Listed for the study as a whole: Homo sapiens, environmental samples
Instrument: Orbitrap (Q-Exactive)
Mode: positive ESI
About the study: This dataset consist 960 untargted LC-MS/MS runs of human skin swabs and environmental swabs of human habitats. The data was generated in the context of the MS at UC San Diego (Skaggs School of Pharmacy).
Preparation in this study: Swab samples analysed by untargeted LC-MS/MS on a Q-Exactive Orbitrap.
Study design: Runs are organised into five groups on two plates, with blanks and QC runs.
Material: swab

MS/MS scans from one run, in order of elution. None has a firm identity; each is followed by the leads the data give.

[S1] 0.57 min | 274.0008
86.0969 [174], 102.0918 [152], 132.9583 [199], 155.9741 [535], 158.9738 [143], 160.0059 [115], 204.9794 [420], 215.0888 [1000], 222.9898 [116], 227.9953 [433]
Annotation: Mass differences fit CH2O2 to 227.9953.

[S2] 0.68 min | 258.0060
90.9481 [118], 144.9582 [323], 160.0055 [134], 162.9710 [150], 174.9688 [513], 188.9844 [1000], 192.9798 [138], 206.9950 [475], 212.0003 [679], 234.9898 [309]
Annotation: Mass differences fit CH2O2 to 212.0003.

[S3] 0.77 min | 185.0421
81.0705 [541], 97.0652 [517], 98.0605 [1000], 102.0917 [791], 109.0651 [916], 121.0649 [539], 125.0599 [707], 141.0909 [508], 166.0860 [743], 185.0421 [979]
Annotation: Composition C6H10NaO5+; not identified further. This ion alone may not settle the call. Much of the strong signal is not assigned to this ion.
